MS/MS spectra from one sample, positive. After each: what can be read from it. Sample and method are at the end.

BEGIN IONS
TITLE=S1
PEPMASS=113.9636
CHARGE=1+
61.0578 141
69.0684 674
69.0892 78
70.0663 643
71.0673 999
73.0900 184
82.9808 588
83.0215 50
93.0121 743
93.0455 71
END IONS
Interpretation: Likely inorganic or metal-containing ion. This scan alone may not settle the call. (p = 0.76). tR 12.2 min.

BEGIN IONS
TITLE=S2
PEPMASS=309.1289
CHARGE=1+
60.0450 121 C2H6NO+
60.0641 32
68.9932 64
70.0640 50
74.0061 176 C2H4NS+
75.0080 68
82.0297 78
87.0299 62
91.0523 193
92.0604 109
100.0392 174 C4H6NO2+
107.0479 60
128.0530 999 C6H10NS+ loss of C9H11NO3
128.9364 24
129.0563 110
136.0752 263 C8H10NO+ (*NC(=O)Cc1ccccc1)
136.1210 32
138.0504 82
146.0633 198 C6H12NOS+ loss of C9H9NO2
150.0357 64
174.0569 500
177.1024 121 C10H13N2O+ loss of C5H8O2S
178.1024 47
191.0827 23
202.1055 34
215.1634 148
216.1008 58 C13H14NO2+ loss of C2H7NOS
229.0009 26
262.8586 40
263.1198 199 C14H19N2OS+ loss of CH2O2
265.0794 37
277.1401 46
291.0996 106
291.1586 86
291.2471 23
292.0587 113
END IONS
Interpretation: Likely benzylpenilloic acid, CC1(C)SC(CNC(=O)Cc2ccccc2)NC1C(=O)O (C15H20N2O3S, [M+H]+). Likely class: Carboxylic acids and derivatives. (p = 0.74). tR 12.2 min.
Chance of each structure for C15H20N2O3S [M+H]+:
- benzylpenilloic acid, CC1(C)SC(CNC(=O)Cc2ccccc2)NC1C(=O)O (0.74)
- something else (0.26)

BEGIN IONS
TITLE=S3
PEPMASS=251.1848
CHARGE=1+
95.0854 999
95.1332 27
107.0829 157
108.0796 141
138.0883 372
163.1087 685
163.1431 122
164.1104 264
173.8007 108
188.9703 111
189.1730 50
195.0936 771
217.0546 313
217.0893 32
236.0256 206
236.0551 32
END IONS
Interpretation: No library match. No confident formula. tR 12.3 min.

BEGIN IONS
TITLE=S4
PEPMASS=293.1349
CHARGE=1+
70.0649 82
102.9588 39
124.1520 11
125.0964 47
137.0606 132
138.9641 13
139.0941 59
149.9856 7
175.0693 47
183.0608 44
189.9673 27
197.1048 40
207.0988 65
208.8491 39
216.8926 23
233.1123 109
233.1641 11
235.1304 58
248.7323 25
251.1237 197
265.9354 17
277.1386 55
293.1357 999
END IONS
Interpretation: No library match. No confident formula. Precursor loses C2H2O to 251.1237. tR 12.3 min.

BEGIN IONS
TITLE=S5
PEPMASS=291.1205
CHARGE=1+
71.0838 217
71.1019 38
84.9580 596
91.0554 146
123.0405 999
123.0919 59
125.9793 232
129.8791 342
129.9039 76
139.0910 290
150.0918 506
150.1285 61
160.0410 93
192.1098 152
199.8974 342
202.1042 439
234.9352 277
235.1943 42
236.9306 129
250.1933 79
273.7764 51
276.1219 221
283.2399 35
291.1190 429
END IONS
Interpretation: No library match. No confident formula. tR 12.4 min.

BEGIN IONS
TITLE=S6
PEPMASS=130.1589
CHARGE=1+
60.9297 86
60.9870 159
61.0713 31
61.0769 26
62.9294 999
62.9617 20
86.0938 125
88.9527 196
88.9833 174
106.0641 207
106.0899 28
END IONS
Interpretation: Best ion formula, uncertain: C8H20N+. Much of the strong signal is not assigned to this ion. tR 12.2 min.

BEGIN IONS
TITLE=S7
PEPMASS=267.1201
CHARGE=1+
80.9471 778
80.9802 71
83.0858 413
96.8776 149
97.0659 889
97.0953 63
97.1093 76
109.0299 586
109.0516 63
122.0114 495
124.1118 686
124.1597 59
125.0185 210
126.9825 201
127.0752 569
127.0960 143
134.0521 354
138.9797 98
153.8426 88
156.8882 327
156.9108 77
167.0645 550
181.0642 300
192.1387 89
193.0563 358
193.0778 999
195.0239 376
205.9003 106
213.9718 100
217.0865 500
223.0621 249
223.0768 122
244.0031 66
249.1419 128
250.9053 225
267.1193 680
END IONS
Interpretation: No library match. No confident formula. tR 12.3 min.

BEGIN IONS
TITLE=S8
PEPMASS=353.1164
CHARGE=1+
76.0388 134 C2H6NO2+
80.9454 100
86.9077 115
87.0267 141 C4H7S+
87.0455 84
88.0306 135 C7H4+•
89.0587 99 C4H9O2+
91.0548 95 C7H7+
94.0631 160
100.0380 357
114.0374 218 C5H8NS+
115.0213 163 C5H7OS+
128.0527 798 C6H10NS+
132.0794 122
136.0761 205 C8H10NO+
137.0768 132
139.0848 146
143.0605 239 C9H7N2+
144.0293 162 C5H6NO4+
160.0421 999 C6H10NO2S+ loss of C10H11NO3
161.0423 112 C10H9S+ loss of C6H12N2O5
162.0351 176
174.0598 884
175.0599 94 C7H11O5+ loss of C9H10N2S
176.0550 161 C6H10NO5+ loss of C10H11NS
176.0975 109
195.1179 113
202.0305 226
217.0584 261
219.0665 162 C15H9NO+•
256.9301 100
274.8127 111
296.1513 128
300.0656 114
309.1240 336
324.1311 131
END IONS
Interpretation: Best ion formula, uncertain: C16H21N2O5S+. (p = 0.60). tR 12.2 min.
Chance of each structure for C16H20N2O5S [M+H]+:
- Benzylpenicilloic acid, CC1(C)SC(C(NC(=O)Cc2ccccc2)C(=O)O)NC1C(=O)O (0.29)
- CC1(C)SC(C(C=O)NC(=O)C(O)c2ccccc2)NC1C(=O)O (in silico) (0.03)
- something else (0.68)

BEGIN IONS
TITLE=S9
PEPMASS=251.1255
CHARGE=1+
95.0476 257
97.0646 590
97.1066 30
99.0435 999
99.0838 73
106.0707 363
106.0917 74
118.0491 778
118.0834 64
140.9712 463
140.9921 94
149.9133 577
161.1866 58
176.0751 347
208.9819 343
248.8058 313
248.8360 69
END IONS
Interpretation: Best ion formula, uncertain: C12H20NaO4+. This scan alone may not settle the call. Much of the strong signal is not assigned to this ion. tR 12.3 min.

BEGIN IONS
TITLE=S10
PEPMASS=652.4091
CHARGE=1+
87.0431 252 C4H7O2+
89.0600 469 C4H9O2+ (*CCOCCO)
125.1470 97
131.0670 57
133.0853 999 C6H13O3+ (*CCOCCOCCO)
134.0893 111
147.0769 139
161.0185 74
161.0322 32
177.1109 408 C8H17O4+ (*CCOCCOCCOCCO)
178.0880 169
216.9121 45
298.2025 135 C16H28NO4+
446.7975 232
461.7726 101
503.2978 133
541.8259 173
548.3533 27
588.5138 42
591.3529 137
596.8637 84
597.7635 32
613.5170 46
627.0649 31
635.3792 751
636.2963 46
636.3854 178
636.8200 66
637.3923 37
638.1028 44
652.4050 329 C28H62NO15+ (precursor)
END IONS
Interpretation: Likely HO-PEG14-OH, OCCOCCOCCOCCOCCOCCOCCOCCOCCOCCOCCOCCOCCOCCO (C28H58O15, [M+NH4]+). (p = 0.83). tR 12.2 min.
Chance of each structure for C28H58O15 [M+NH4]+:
- HO-PEG14-OH, OCCOCCOCCOCCOCCOCCOCCOCCOCCOCCOCCOCCOCCOCCO (0.83)
- something else (0.17)

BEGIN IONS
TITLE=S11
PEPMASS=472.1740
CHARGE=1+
84.0439 85 C4H6NO+
102.0897 180
112.0405 203
117.0702 62 C9H9+
130.0500 999 C5H8NO3+
130.0990 41
137.0703 64 C7H9N2O+
139.0191 163 C5H5N3S+•
141.0897 69
145.0615 105 C5H9N2O3+
162.0196 97
177.0648 53 C9H9N2O2+
181.0590 95
197.0645 106 C6H13O7+
197.1254 100
198.0613 59 C5H12NO7+
200.9509 48
201.1099 26
223.0813 90 C8H15O7+
232.9691 83
240.1024 185
242.1043 44
307.1388 124 C13H23O8+ loss of C7H7N3S
316.8830 38
343.1312 200 C15H23N2O5S+ loss of C5H7NO3
352.8477 88
383.8170 25
397.1422 36
397.8117 56
442.8068 104
END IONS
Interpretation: Best ion formula, uncertain: C20H30N3O8S+. Likely class: Carboxylic acids and derivatives. (p = 0.64). tR 12.3 min.

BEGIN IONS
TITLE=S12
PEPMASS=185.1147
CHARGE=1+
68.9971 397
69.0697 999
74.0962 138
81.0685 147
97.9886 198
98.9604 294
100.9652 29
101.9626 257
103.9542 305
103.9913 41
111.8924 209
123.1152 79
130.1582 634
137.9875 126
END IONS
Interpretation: Ion formula C8H18NaO3+; adduct and structure open. Another ion of the same compound would help confirm this. Much of the strong signal is not assigned to this ion. tR 12.3 min.

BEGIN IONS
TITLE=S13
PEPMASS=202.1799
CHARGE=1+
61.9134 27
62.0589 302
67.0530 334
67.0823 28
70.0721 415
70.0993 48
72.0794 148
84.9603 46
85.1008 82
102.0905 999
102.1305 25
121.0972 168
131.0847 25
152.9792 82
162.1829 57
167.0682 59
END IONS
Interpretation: Likely 4-Hydroxy-1-(2-hydroxyethyl)-2,2,6,6-tetramethylpiperidine, CC1(C)CC(O)CC(C)(C)N1CCO (C11H23NO2, [M+H]+). tR 12.3 min.

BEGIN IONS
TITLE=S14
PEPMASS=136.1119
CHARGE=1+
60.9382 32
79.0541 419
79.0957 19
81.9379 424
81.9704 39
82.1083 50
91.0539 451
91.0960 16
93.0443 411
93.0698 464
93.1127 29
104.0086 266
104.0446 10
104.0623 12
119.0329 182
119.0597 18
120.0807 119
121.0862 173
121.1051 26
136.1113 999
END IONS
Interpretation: Ion formula C9H14N+; adduct and structure open. tR 12.4 min.

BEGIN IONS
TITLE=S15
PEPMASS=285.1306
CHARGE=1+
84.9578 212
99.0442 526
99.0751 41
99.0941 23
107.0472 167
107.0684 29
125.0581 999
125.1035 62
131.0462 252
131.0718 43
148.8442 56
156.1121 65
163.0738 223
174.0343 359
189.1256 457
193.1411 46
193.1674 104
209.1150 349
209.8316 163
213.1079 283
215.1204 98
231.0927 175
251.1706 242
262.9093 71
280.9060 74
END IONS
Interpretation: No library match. No confident formula. tR 12.2 min.

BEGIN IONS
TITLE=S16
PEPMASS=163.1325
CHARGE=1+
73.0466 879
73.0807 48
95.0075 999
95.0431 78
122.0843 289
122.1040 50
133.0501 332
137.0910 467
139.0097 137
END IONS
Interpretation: Best ion formula, uncertain: C8H19O3+. Much of the strong signal is not assigned to this ion. tR 12.3 min.

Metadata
Organism or sample type: Homo sapiens
MS platform: 6540 Q-TOF LC/MS
This injection: treatment: unstimulated control; material: MAIT cells (CD161+ TCR Va7.2+), intracellular extract; time: 16 h
Title: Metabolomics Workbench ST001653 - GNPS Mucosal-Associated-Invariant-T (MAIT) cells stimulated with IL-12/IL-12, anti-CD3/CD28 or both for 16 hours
